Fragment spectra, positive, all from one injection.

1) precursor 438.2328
70.0655 (100, C4H8N+), 72.0811 (47, C4H10N+), 84.0445 (15, C4H6NO+), 84.0809 (58, C5H10N+), 86.0965 (59, C5H12N+), 91.8900 (11), 110.0714 (43, C5H8N3+), 120.0811 (19, C8H10N+), 129.1024 (52, C6H13N2O+), 136.0760 (22, C8H10NO+), 143.1181 (17, C7H15N2O+), 282.1423 (16, C11H21N3NaO4+), 335.2045 (32), 438.2322 (96, precursor)
Annotation: Ion C18H33N5NaO6+, likely [M+Na]+ of C18H33N5O6; structure open. Retention 1.9 min.

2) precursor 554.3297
70.0654 (6, C4H8N+), 84.0810 (3), 86.0966 (3), 124.0872 (100, C6H10N3+), 125.0905 (7), 136.0874 (4), 152.0823 (3), 181.1086 (8, C8H13N4O+), 209.1035 (47, C9H13N4O2+), 210.1076 (3), 294.1931 (4), 304.1767 (11), 322.1875 (12), 554.3298 (4, precursor)
Annotation: Ion C25H44N7O7+, likely [M+H]+ of C25H43N7O7; structure open. Likely class: Polypeptides. Retention 1.9 min.

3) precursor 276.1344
70.0654 (7, C4H8N+), 72.0810 (5, C4H10N+), 84.0809 (8, C5H10N+), 86.0965 (19, C5H12N+), 99.0554 (9, C4H7N2O+), 120.0809 (6, C8H10N+), 130.0653 (8, C9H8N+), 132.0809 (5, C9H10N+), 146.0603 (11, C9H8NO+), 188.0709 (100, C11H10NO2+ (loss of C3H8N2O)), 189.0743 (12), 205.0974 (53, C11H13N2O2+ (loss of C3H5NO)), 206.1009 (6), 276.1342 (11, precursor)
Annotation: [M+H]+ of C14H17N3O3; probably Alanyl-tryptophan, CC(N)C(=O)NC(Cc1c[nH]c2ccccc12)C(=O)O or a near isomer. Likely class: Carboxylic acids and derivatives. Retention 1.9 min.
Structure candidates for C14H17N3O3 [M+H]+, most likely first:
  Alanyl-tryptophan, CC(N)C(=O)NC(Cc1c[nH]c2ccccc12)C(=O)O: 0.72
  other: 0.28

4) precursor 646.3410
70.0654 (100, C4H8N+), 84.0445 (14, C4H6NO+), 84.0809 (12, C5H10N+), 86.0965 (27, C5H12N+), 127.0868 (33, C6H11N2O+), 129.1024 (15, C6H13N2O+), 155.0816 (25, C7H11N2O2+), 171.0764 (8, C7H11N2O3+), 171.1129 (21, C8H15N2O2+), 181.0973 (10, C9H13N2O2+), 199.1081 (15, C9H15N2O3+), 238.1187 (10, C11H16N3O3+), 256.1287 (16, C11H18N3O4+), 375.1874 (13)
Annotation: Ion C27H48N7O11+, likely [M+H]+ of C27H47N7O11; structure open. Likely class: Polypeptides. Retention 1.9 min.

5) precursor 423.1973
70.0654 (46, C4H8N+), 72.0811 (31, C4H10N+), 84.0445 (21, C4H6NO+), 84.0808 (46, C5H10N+), 86.0965 (62, C5H12N+), 120.0810 (21, C8H10N+), 126.0551 (22, C6H8NO2+), 129.1024 (100, C6H13N2O+), 132.1024 (14, C6H14NO2+), 136.0760 (26, C8H10NO+), 166.0864 (15, C9H12NO2+), 239.1391 (17, C12H19N2O3+), 243.1336 (16, C11H19N2O4+), 285.1446 (15, C13H21N2O5+)
Annotation: Ion C17H31N2O10+, likely [M+H]+ of C17H30N2O10; structure open. Retention 1.9 min.

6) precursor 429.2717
70.0654 (100, C4H8N+), 72.0811 (39, C4H10N+), 84.0445 (9, C4H6NO+), 84.0809 (34, C5H10N+), 86.0965 (88, C5H12N+), 110.0714 (9, C5H8N3+), 129.1025 (47, C6H13N2O+), 147.0768 (9, C5H11N2O3+), 169.1336 (11, C9H17N2O+), 183.1498 (11, C10H19N2O+), 186.1240 (8, C8H16N3O2+), 199.1810 (10, C11H23N2O+), 203.1031 (67, C8H15N2O4+), 211.1445 (8, C11H19N2O2+)
Annotation: Ion C20H37N4O6+, likely [M+H]+ of C20H36N4O6; structure open. Likely class: Polypeptides. Retention 2.0 min.

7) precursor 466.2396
70.0654 (100, C4H8N+), 72.0811 (51, C4H10N+), 74.0603 (16, C3H8NO+), 84.0445 (24, C4H6NO+), 84.0809 (56, C5H10N+), 86.0965 (95, C5H12N+), 102.0551 (19, C4H8NO2+), 110.0714 (33, C5H8N3+), 129.1024 (71, C6H13N2O+), 136.0761 (36, C8H10NO+), 145.0975 (36, C6H13N2O2+), 173.0924 (27, C7H13N2O3+), 187.1080 (32, C8H15N2O3+), 197.0926 (20, C9H13N2O3+)
Annotation: Ion formula probably C19H36N3O10+. Another ion of the same compound would help confirm this. Retention 2.0 min.

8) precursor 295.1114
70.0654 (8, C4H8N+), 72.0811 (6, C4H10N+), 84.0809 (10, C5H10N+), 86.0965 (34, C5H12N+), 91.0543 (5, C7H7+), 119.0493 (6, C8H7O+), 120.0810 (20, C8H10N+), 129.1024 (7, C6H13N2O+), 136.0760 (100, C8H10NO+), 137.0793 (7), 231.1128 (28, C13H15N2O2+ (loss of CH4OS)), 232.1166 (5), 247.1077 (41, C13H15N2O3+ (loss of CH4S)), 248.1108 (5)
Annotation: Ion formula probably C14H19N2O3S+. Retention 2.0 min.
Structure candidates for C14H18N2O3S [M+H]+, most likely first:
  CSCCC1NC(=O)C(Cc2ccc(O)cc2)NC1=O: 0.50
  other: 0.50

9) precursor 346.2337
70.0655 (15, C4H8N+), 72.0811 (14, C4H10N+), 84.0809 (11, C5H10N+), 86.0965 (100, C5H12N+), 87.0999 (6), 110.0714 (5, C5H8N3+), 120.0810 (4, C8H10N+), 129.1025 (7, C6H13N2O+), 157.1337 (8, C8H17N2O+), 185.1287 (3), 199.1809 (30, C11H23N2O+), 200.1844 (3), 215.1392 (5, C10H19N2O3+), 227.1754 (9, C12H23N2O2+)
Annotation: [M+H]+ of C16H31N3O5; a weak lead is Leu-Leu-Thr, CC(C)CC(N)C(=O)NC(CC(C)C)C(=O)NC(C(=O)O)C(C)O or something close to it. Likely class: Polypeptides. Retention 2.0 min.

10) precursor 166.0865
84.9598 (82), 102.9703 (15), 103.0543 (3), 107.0491 (3), 120.0810 (100, C8H10N+ (loss of CH2O2)), 120.9811 (5), 121.0842 (8), 125.9865 (3), 131.0493 (4, C9H7O+ (loss of H2O + NH3)), 143.9971 (5), 166.0865 (4, precursor)
Annotation: Tentatively Phenylalanine, NC(Cc1ccccc1)C(=O)O (C9H11NO2, [M+H]+). Retention 2.0 min.
Structure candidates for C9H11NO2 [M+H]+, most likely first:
  Phenylalanine, NC(Cc1ccccc1)C(=O)O: 0.50
  other: 0.50

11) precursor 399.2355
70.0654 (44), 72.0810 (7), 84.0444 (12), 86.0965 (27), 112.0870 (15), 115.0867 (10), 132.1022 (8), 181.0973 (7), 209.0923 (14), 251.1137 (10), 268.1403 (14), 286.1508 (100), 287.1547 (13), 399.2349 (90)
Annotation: Likely magnesium adduct ion: MgC18H35N2O6+. Retention 2.0 min.

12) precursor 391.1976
70.0654 (11, C4H8N+), 72.0810 (4, C4H10N+), 84.0808 (6, C5H10N+), 86.0965 (10, C5H12N+), 116.0707 (9, C5H10NO2+), 120.0810 (100, C8H10N+), 121.0843 (9), 129.1024 (13, C6H13N2O+), 149.0235 (21, C8H5O3+), 165.1023 (36, C9H13N2O+), 242.0809 (6, C14H12NO3+), 259.1076 (10, C14H15N2O3+), 276.1342 (23, C14H18N3O3+), 277.1377 (5)
Annotation: [M+H]+ of C19H26N4O5; a weak lead is Phe-Gln-Pro, NC(=O)CCC(NC(=O)C(N)Cc1ccccc1)C(=O)N1CCCC1C(=O)O or something close to it. Likely class: Carboxylic acids and derivatives. Retention 2.0 min.
Structure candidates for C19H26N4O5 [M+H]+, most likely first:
  Phe-Gln-Pro, NC(=O)CCC(NC(=O)C(N)Cc1ccccc1)C(=O)N1CCCC1C(=O)O: 0.68
  other: 0.32

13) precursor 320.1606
70.0654 (100, C4H8N+), 71.0688 (5), 72.0810 (13, C4H10N+), 84.0809 (8, C5H10N+), 86.0965 (14, C5H12N+), 110.0714 (4, C5H8N3+), 120.0810 (6, C8H10N+), 127.0869 (8, C6H11N2O+), 129.1025 (6, C6H13N2O+), 130.0654 (5, C9H8N+), 155.0816 (17, C7H11N2O2+), 166.0864 (4), 188.0708 (10, C11H10NO2+), 320.1606 (7, precursor)
Annotation: [M+H]+ of C16H21N3O4; a weak lead is Pro-Gly-Phe, O=C(CNC(=O)C1CCCN1)NC(Cc1ccccc1)C(=O)O or something close to it. Retention 2.0 min.
Structure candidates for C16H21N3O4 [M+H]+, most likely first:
  Pro-Gly-Phe, O=C(CNC(=O)C1CCCN1)NC(Cc1ccccc1)C(=O)O: 0.66
  other: 0.34

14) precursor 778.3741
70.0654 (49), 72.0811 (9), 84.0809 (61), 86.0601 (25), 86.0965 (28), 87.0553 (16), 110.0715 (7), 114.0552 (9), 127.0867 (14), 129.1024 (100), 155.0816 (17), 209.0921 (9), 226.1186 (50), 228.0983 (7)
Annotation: Low-mass fragments fit 155.0816 C7H11N2O2+, 129.1024 C6H13N2O+, 127.0867 C6H11N2O+, 114.0552 C5H8NO2+, 110.0715 C5H8N3+, 87.0553 C3H7N2O+, 86.0965 C5H12N+, 86.0601 C4H8NO+, 84.0809 C5H10N+, 72.0811 C4H10N+, 70.0654 C4H8N+. Commonly read as 86.0965 (leucine or isoleucine immonium), 84.0809 (lysine or pipecolate immonium), 70.0654 (proline immonium), though other structures fit. Formula: undetermined. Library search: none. Retention 2.1 min.

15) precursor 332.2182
70.0654 (12, C4H8N+), 72.0810 (19, C4H10N+), 74.0603 (9, C3H8NO+), 84.0809 (8, C5H10N+), 86.0965 (34, C5H12N+), 101.0710 (15, C4H9N2O+), 128.1071 (7, C7H14NO+), 129.1024 (12, C6H13N2O+), 157.1335 (19, C8H17N2O+), 173.1286 (100, C8H17N2O2+), 174.1320 (9), 185.1288 (4, C9H17N2O2+), 187.1444 (17, C9H19N2O2+), 201.1238 (23, C9H17N2O3+)
Annotation: Ion C15H30N3O5+, likely [M+H]+ of C15H29N3O5; structure open. Retention 2.1 min.
Structure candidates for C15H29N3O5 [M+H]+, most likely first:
  Thr-Val-Leu, CC(C)CC(NC(=O)C(NC(=O)C(N)C(C)O)C(C)C)C(=O)O: 0.20
  Thr-Val-Ile, CCC(C)C(NC(=O)C(NC(=O)C(N)C(C)O)C(C)C)C(=O)O: 0.14
  other: 0.66

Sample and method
Source: Prevotella stercorea
Mass spectrometer: Q Exactive
Preparation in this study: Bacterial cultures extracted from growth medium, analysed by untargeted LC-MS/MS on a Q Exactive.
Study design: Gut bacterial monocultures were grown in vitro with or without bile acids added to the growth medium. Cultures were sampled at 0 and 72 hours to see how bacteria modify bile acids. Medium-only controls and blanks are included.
Time: 0 h
Material: bacterial culture
Strain: G000235885 | Leyella stercorea DSM 18206
Treatment: no bile acids (control)
Data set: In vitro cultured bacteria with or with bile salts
